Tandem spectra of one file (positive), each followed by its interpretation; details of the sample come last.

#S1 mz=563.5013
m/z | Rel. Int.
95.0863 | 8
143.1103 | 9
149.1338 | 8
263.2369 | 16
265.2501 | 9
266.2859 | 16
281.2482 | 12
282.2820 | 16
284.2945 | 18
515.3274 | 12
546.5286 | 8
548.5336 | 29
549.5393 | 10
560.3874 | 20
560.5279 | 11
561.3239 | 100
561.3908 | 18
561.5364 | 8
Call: Composition C36H67O4+; not identified further. This scan alone may not settle the call. Some main peaks are unassigned, so the spectrum may be mixed. Observed at 10.3 min.

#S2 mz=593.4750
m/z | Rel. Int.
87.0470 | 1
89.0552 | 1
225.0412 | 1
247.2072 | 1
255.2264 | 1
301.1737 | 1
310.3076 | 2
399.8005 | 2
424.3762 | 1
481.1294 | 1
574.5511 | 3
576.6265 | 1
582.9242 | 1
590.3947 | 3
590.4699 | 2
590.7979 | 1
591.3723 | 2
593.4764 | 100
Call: Ion formula probably C36H65O6+. This scan alone may not settle the call. Observed at 10.3 min.

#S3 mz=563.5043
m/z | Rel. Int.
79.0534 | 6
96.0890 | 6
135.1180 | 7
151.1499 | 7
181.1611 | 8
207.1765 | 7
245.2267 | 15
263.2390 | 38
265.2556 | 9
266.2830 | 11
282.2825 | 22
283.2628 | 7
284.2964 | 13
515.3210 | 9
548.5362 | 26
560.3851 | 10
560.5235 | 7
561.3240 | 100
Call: Ion formula probably C36H67O4+. Some main peaks are unassigned, so the spectrum may be mixed. Observed at 10.3 min.

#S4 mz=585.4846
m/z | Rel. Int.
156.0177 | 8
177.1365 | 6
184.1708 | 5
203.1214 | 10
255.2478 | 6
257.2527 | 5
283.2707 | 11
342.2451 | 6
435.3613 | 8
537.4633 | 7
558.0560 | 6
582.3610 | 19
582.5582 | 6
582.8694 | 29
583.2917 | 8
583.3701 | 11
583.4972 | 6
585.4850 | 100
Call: Composition C36H66NaO4+; not identified further. Another ion of the same compound would help confirm this. Observed at 10.3 min.

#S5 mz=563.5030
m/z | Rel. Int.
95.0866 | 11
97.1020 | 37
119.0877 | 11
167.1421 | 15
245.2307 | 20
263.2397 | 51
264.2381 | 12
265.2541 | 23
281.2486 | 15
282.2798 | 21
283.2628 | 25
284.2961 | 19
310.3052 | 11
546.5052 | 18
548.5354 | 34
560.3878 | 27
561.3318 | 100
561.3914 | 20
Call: Composition C36H67O4+; not identified further. This scan alone may not settle the call. Observed at 10.3 min.

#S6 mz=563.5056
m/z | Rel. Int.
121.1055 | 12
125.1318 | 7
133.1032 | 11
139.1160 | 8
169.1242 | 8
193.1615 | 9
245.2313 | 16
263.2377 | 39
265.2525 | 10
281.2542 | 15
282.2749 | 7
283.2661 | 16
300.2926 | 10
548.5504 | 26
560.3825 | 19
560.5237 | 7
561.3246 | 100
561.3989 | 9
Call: Composition C36H67O4+; not identified further. This scan alone may not settle the call. Some main peaks are unassigned, so the spectrum may be mixed. Observed at 10.3 min.

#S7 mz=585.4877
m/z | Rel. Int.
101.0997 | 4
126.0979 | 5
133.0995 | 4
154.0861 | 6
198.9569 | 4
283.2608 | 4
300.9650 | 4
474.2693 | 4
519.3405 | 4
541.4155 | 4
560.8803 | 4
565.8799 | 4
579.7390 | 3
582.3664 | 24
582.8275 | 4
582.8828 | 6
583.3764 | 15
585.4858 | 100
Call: Ion formula probably C36H66NaO4+. Another ion of the same compound would help confirm this. Observed at 10.3 min.

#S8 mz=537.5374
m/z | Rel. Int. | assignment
156.8829 | 7 | 
227.2029 | 8 | C14H27O2+
255.2387 | 14 | 
256.2643 | 14 | C16H34NO+
258.2626 | 9 | 
280.1582 | 8 | 
282.2792 | 100 | C18H36NO+
283.2817 | 52 | 
284.2698 | 8 | 
291.7159 | 11 | 
327.3590 | 15 | 
353.2339 | 8 | 
447.2225 | 9 | 
489.7987 | 8 | 
493.2842 | 10 | 
535.3328 | 10 | 
535.3517 | 11 | 
537.5322 | 30 | precursor
Call: [M+H]+ of C34H68N2O2; a weak lead is N-[2-(hexadecanoylamino)ethyl]hexadecanamide, CCCCCCCCCCCCCCCC(=O)NCCNC(=O)CCCCCCCCCCCCCCC or something close to it. This scan alone may not settle the call. Confidence 0.59. Observed at 10.4 min.
Candidates for C34H68N2O2 [M+H]+, with the chance of each: N-[2-(hexadecanoylamino)ethyl]hexadecanamide, CCCCCCCCCCCCCCCC(=O)NCCNC(=O)CCCCCCCCCCCCCCC: 0.59 | none of these: 0.41

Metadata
Organism or sample type: Homo sapiens
Instrument: maXis
Study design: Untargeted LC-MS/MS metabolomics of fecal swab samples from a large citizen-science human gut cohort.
Clinical group: healthy
Material: feces
Extract: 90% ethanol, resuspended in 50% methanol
Dataset: AmericanGut3K dataset
MassIVE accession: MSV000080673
